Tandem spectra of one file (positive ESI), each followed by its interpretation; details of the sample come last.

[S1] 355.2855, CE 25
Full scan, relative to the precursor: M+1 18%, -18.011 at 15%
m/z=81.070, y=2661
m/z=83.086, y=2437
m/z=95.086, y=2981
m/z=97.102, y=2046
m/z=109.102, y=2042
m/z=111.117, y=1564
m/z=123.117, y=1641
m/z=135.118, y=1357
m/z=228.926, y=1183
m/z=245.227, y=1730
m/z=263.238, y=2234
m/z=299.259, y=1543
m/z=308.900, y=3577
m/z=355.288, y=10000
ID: Composition C21H39O4+; not identified further. (p = 0.99). Retention 243 s.
Peak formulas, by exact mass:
- 355.288 C21H39O4+ (precursor)
- 135.118 C10H15+
- 123.117 C9H15+
- 111.117 C8H15+
- 109.102 C8H13+
- 97.102 C7H13+
- 95.086 C7H11+
- 83.086 C6H11+
- 81.070 C6H9+

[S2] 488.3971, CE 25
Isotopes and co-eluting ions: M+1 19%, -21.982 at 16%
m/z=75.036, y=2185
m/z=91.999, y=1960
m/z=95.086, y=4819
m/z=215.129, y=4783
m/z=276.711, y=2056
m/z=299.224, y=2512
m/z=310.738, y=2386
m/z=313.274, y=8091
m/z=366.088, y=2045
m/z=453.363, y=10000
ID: Best ion formula, uncertain: C27H54NO6+. Retention 243 s.
Peak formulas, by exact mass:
- 453.363 C27H49O5+ (loss of H2O + NH3)
- 299.224 C17H31O4+
- 215.129 C11H19O4+
- 95.086 C7H11+

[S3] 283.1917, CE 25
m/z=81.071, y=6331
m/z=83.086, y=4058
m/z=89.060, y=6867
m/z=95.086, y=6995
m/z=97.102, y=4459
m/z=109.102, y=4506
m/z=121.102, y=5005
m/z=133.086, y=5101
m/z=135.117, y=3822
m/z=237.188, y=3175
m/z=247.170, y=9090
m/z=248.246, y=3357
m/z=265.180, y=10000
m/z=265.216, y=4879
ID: Ion C16H27O4+, likely [M+H]+ of C16H26O4; structure open. (p = 0.75) The spectrum may be mixed. Retention 243 s.
Peak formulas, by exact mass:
- 237.188 C15H25O2+ (loss of CH2O2)
- 135.117 C10H15+
- 121.102 C9H13+
- 109.102 C8H13+
- 97.102 C7H13+
- 95.086 C7H11+
- 83.086 C6H11+
- 81.071 C6H9+

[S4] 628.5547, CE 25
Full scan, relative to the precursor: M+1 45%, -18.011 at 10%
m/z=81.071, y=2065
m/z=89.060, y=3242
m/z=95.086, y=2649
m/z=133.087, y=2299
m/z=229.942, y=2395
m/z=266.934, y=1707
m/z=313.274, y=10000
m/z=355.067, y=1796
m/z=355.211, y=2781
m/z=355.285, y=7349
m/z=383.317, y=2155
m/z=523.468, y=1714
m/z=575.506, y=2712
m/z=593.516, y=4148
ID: Composition C37H74NO6+; not identified further. A better scan would help confirm this. Retention 243 s.

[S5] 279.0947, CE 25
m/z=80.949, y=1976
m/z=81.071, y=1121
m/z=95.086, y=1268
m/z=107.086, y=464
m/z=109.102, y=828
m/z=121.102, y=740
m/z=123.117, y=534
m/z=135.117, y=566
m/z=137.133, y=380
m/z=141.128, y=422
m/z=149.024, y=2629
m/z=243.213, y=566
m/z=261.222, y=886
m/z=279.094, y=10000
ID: Best ion formula, uncertain: C18H16OP+. A better scan would help confirm this. The spectrum may be mixed. Retention 242 s.

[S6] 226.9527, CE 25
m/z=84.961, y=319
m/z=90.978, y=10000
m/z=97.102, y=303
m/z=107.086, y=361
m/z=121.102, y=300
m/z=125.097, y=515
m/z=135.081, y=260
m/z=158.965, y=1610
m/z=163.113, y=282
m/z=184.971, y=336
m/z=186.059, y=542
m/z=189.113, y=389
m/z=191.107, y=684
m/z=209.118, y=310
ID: Reads as salt cluster ion (C3HO4F3Na3+). (p = 0.97) The spectrum may be mixed. Retention 242 s.

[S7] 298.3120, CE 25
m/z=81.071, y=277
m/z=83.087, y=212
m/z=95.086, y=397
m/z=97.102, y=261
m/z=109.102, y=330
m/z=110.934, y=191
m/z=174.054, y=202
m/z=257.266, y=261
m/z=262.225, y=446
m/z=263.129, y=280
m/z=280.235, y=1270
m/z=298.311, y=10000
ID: Best ion formula, uncertain: C19H40NO+. The call may need more than this one scan. The spectrum may be mixed. Retention 243 s.

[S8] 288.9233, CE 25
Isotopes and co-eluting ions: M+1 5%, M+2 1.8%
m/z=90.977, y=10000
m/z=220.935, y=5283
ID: Likely inorganic or metal-containing ion. (p = 0.65). Retention 243 s.

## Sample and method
Organism: Mus musculus
MS platform: Thermo Q Exactive Plus Orbitrap
Sample metadata: genotype: LBP overexpression knock-in (LBP KI/KI); material: liver; treatment: high-fat diet; time: 16 weeks; method: positive mode, reversed phase C18; chromatography: Reversed phase; ACQUITY UPLC CSH C18 (100 x 2.1mm,1.7um)
Title: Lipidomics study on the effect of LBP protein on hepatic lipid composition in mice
